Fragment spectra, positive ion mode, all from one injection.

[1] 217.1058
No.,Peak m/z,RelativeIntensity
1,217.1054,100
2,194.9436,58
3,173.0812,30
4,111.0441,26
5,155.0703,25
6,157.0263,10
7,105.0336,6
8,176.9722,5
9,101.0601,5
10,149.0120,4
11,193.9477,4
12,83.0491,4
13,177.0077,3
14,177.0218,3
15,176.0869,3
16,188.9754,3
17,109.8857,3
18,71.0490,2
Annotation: Small ions: 155.0703 C8H11O3+, 111.0441 C6H7O2+, 101.0601 C5H9O2+, 83.0491 C5H7O+. Observed at 0.1 min.

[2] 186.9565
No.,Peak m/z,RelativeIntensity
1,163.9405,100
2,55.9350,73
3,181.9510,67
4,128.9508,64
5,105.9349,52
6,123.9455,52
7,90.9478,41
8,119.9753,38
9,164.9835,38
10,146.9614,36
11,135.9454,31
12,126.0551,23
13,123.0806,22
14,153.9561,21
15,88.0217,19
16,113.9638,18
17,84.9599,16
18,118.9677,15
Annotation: Likely inorganic or metal-containing ion. Observed at 0.1 min.

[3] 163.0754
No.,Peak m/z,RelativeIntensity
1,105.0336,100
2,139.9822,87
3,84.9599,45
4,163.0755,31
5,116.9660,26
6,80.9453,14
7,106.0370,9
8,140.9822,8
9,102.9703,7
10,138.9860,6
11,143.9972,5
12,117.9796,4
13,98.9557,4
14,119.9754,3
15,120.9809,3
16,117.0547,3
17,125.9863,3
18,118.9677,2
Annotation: The ion is C10H11O2+. Possibly formed in the source. Much of the strong signal is not assigned to this ion. Observed at 0.2 min.

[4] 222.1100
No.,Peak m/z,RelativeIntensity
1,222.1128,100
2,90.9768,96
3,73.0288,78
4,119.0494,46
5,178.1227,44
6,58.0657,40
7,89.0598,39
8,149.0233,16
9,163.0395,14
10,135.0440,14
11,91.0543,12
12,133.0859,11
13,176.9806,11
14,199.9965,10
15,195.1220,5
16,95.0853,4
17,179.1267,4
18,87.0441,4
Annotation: C12H16NO3+; most likely C12H15NO3 as [M+H]+. No structure assigned. Observed at 0.1 min.
Assigned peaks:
- 58.0657: C3H8N+ (loss of C9H8O3)
- 73.0288: C3H5O2+ (loss of C9H11NO)
- 91.0543: C7H7+ (loss of C5H9NO3)
- 95.0853: C7H11+ (loss of C5H5NO3)
- 119.0494: C8H7O+ (loss of C4H9NO2)
- 135.0440: C8H7O2+ (loss of C4H9NO)
- 149.0233: C8H5O3+ (loss of C4H11N)
- 163.0395: C9H7O3+ (loss of C3H9N)
- 178.1227: C11H16NO+ (loss of CO2)
- 222.1128: C12H16NO3+ (precursor)

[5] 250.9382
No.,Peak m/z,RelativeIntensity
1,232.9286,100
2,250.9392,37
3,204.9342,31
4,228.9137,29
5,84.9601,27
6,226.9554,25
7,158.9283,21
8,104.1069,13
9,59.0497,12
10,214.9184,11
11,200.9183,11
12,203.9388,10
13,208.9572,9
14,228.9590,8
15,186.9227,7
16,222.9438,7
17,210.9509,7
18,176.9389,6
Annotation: Likely inorganic or metal-containing ion. Observed at 0.2 min.

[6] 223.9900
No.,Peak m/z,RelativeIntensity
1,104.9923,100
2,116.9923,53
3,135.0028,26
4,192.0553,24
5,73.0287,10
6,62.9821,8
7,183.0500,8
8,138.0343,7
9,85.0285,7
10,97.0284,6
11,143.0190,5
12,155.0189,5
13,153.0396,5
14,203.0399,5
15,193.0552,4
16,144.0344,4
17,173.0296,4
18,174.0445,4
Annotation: Likely inorganic or metal-containing ion. This scan alone may not settle the call. Observed at 0.2 min.

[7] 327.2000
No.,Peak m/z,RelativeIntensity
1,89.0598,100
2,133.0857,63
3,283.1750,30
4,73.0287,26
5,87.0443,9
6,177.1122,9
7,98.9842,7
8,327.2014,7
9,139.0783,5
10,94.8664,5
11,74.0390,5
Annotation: Tentatively heptaethylene glycol, OCCOCCOCCOCCOCCOCCOCCO (C14H30O8, [M+H]+). Class: Organooxygen compounds. Observed at 0.1 min.
Candidates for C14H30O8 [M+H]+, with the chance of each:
- heptaethylene glycol, OCCOCCOCCOCCOCCOCCOCCO: 59%
- other: 41%
Assigned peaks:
- 73.0287: C3H5O2+
- 87.0443: C4H7O2+
- 89.0598: C4H9O2+
- 133.0857: C6H13O3+ (loss of C8H18O5)
- 177.1122: C8H17O4+ (loss of C6H14O4)
- 283.1750: C12H27O7+ (loss of C2H4O)
- 327.2014: C14H31O8+ (precursor)

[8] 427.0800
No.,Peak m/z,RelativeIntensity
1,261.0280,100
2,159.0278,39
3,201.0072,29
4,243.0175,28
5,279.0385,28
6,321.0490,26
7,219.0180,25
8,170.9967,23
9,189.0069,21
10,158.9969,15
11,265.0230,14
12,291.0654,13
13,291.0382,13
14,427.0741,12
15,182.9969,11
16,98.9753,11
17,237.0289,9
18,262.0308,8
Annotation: Ion formula probably C24H20NaO2S2+. Another ion of the same compound would help confirm this. Much of the strong signal is not assigned to this ion. Observed at 0.4 min.

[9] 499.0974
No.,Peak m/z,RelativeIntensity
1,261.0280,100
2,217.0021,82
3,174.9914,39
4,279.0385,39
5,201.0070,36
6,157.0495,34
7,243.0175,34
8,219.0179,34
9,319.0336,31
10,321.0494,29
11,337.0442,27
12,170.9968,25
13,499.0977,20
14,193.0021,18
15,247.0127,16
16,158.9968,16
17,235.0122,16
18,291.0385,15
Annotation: Neutral losses: C6H10O5 to 337.0442, C6H12O6 to 319.0336, C12H20O10 to 174.9914. Ranked ion formulas (unconfirmed): C14H29O15P2+ (100% of fragment height); C19H25NaO12P+ (100% of fragment height). If right, neutral C14H28O15P2, [M+H]+. Under C14H29O15P2+: fragments: 337.0442 C8H19O10P2+, 321.0494 C8H19O9P2+, 319.0336 C8H17O9P2+, 291.0385 C7H17O8P2+, 279.0385 C6H17O8P2+, 261.0280 C6H15O7P2+, 247.0127 C5H13O7P2+, 243.0175 C6H13O6P2+, 235.0122 C4H13O7P2+, 219.0179 C4H13O6P2+, 217.0021 C4H11O6P2+, 201.0070 C4H11O5P2+, 193.0021 C2H11O6P2+, 174.9914 C2H9O5P2+, 170.9968 C3H9O4P2+, 158.9968 C2H9O4P2+, 157.0495 C7H9O4+. Observed at 0.4 min.

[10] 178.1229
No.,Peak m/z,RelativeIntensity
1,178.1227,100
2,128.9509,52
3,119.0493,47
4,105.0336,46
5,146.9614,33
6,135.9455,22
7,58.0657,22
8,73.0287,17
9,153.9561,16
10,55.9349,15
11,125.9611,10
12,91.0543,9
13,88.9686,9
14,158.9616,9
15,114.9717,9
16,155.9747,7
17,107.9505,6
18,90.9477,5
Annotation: The ion is C11H16NO+. Observed at 0.1 min.

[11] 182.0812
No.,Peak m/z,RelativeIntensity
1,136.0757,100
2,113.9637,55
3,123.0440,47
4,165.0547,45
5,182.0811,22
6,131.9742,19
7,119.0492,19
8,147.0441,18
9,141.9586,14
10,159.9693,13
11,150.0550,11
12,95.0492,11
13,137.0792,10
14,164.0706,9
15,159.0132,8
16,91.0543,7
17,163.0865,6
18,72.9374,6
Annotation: Tentatively Tyrosine, NC(Cc1ccc(O)cc1)C(=O)O (C9H11NO3, [M+H]+). Observed at 0.4 min.
Candidates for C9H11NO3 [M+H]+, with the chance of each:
- Tyrosine, NC(Cc1ccc(O)cc1)C(=O)O: 67%
- other: 33%
Assigned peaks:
- 91.0543: C7H7+ (loss of C2H5NO3)
- 95.0492: C6H7O+ (loss of C3H5NO2)
- 119.0492: C8H7O+ (loss of CH5NO2)
- 123.0440: C7H7O2+ (loss of C2H5NO)
- 136.0757: C8H10NO+ (loss of CH2O2)
- 147.0441: C9H7O2+ (loss of H2O + NH3)
- 150.0550: C8H8NO2+ (loss of CH4O)
- 164.0706: C9H10NO2+ (loss of H2O)
- 165.0547: C9H9O3+ (loss of NH3)
- 182.0811: C9H12NO3+ (precursor)

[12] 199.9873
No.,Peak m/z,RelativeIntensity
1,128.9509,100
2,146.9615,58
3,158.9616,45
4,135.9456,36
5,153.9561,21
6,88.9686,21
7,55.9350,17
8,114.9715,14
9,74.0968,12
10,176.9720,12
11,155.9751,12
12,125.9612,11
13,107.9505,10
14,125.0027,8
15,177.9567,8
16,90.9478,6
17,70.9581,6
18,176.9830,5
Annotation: Likely inorganic or metal-containing ion. Observed at 0.1 min.

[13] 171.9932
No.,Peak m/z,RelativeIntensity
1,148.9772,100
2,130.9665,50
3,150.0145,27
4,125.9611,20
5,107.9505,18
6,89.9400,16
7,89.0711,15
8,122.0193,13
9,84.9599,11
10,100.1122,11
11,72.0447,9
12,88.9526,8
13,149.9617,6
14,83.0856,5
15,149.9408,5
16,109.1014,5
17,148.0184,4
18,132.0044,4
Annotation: Likely inorganic or metal-containing ion. Observed at 0.1 min.

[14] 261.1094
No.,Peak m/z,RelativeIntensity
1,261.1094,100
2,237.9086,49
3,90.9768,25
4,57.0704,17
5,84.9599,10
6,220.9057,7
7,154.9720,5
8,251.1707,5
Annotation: The ion is C13H18NaO4+. Another ion of the same compound would help confirm this. Observed at 0.1 min.

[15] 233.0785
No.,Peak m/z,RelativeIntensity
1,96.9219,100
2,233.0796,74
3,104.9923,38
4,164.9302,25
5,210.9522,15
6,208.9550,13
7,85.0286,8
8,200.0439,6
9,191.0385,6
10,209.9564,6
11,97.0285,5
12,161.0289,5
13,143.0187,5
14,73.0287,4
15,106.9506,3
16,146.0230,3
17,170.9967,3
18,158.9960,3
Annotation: Ion formula probably C11H14NaO4+. This scan alone may not settle the call. Much of the strong signal is not assigned to this ion. Observed at 0.2 min.

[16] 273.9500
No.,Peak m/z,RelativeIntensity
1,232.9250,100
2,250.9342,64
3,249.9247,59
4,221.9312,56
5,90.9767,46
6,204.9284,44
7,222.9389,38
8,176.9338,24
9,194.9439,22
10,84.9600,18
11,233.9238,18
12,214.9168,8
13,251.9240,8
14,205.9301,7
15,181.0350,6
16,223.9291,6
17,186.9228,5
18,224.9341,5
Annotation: Likely inorganic or metal-containing ion. Observed at 0.2 min.

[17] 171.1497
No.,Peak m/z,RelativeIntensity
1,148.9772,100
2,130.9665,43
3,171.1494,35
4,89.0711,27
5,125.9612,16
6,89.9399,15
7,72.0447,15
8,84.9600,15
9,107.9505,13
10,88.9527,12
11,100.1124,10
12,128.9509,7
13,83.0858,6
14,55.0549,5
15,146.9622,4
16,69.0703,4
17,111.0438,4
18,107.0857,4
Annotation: Ion formula probably C9H19N2O+. Much of the strong signal is not assigned to this ion. Observed at 0.1 min.

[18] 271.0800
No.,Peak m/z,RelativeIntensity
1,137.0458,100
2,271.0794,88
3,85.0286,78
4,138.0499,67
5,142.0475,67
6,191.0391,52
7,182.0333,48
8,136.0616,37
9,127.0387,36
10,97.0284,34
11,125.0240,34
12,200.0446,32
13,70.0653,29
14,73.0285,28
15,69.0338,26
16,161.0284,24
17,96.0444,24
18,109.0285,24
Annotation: Small ions: 137.0458 C5H5N4O+, 125.0240 C6H5O3+, 109.0285 C6H5O2+, 97.0284 C5H5O2+, 96.0444 C5H6NO+, 85.0286 C4H5O2+, 73.0285 C3H5O2+, 70.0653 C4H8N+, 69.0338 C4H5O+. Observed at 0.4 min.

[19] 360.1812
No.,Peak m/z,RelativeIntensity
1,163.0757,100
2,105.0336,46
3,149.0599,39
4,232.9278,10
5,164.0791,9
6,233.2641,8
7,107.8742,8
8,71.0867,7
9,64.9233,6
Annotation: Tentatively Di(propylene glycol) dibenzoate, CC(COCC(C)OC(=O)c1ccccc1)OC(=O)c1ccccc1 (C20H22O5, [M+NH4]+). Observed at 0.1 min.
Candidates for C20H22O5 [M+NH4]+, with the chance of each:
- Di(propylene glycol) dibenzoate, CC(COCC(C)OC(=O)c1ccccc1)OC(=O)c1ccccc1: 60%
- 2-(2-benzoyloxypropoxy)propyl benzoate, CC(COC(=O)c1ccccc1)OCC(C)OC(=O)c1ccccc1: 14%
- 2-(1-benzoyloxypropan-2-yloxy)propyl benzoate, CC(COC(=O)c1ccccc1)OC(C)COC(=O)c1ccccc1: 6%
- 3-(3-benzoyloxypropoxy)propyl benzoate, O=C(OCCCOCCCOC(=O)c1ccccc1)c1ccccc1: 4%
- other: 16%
Assigned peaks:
- 105.0336: C7H5O+
- 149.0599: C9H9O2+
- 163.0757: C10H11O2+ (loss of C10H15NO3)

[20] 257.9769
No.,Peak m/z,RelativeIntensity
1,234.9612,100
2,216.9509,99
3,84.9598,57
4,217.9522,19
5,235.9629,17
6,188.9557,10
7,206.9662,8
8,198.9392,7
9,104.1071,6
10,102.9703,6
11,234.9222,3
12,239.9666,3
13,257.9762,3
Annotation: Likely inorganic or metal-containing ion. Observed at 0.2 min.

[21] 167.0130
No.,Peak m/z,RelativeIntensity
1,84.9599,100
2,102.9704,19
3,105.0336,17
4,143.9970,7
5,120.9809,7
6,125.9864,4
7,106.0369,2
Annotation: Likely inorganic or metal-containing ion. Observed at 0.1 min.

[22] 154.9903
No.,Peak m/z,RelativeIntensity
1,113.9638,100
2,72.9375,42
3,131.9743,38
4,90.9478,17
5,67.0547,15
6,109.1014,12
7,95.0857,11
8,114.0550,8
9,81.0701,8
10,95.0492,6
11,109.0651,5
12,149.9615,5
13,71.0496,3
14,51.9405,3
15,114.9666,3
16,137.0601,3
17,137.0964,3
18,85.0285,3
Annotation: Likely inorganic or metal-containing ion. Observed at 0.1 min.

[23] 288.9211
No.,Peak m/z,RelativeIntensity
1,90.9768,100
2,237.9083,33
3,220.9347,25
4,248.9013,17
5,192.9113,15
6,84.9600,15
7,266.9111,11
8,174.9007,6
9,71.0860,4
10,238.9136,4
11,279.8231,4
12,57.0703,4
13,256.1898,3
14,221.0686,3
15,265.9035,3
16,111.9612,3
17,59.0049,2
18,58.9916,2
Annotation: Likely inorganic or metal-containing ion. Observed at 0.1 min.

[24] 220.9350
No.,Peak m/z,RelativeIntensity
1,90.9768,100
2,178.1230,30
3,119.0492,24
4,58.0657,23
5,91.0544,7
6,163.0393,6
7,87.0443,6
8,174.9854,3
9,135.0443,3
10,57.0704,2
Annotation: Likely inorganic or metal-containing ion. This scan alone may not settle the call. Observed at 0.1 min.

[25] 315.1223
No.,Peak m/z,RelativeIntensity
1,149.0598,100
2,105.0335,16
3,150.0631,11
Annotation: [M+H]+ of C18H18O5, probably Diethylene glycol dibenzoate, O=C(OCCOCCOC(=O)c1ccccc1)c1ccccc1. Observed at 0.2 min.
Candidates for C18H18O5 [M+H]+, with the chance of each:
- Diethylene glycol dibenzoate, O=C(OCCOCCOC(=O)c1ccccc1)c1ccccc1: 84%
- other: 16%
Assigned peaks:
- 105.0335: C7H5O+ benzoyl
- 149.0598: C9H9O2+ (piece *CCOC(=O)c1ccccc1)

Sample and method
Organism: Homo sapiens
Instrument: Q Exactive
Study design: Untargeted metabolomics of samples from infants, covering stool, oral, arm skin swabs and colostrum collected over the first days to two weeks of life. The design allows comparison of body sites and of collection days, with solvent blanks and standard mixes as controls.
Run details: time: day 3; material: oral cavity swab; method: C18 reverse phase, positive ESI, Q Exactive; extract: ethanol-water (9:1)
MassIVE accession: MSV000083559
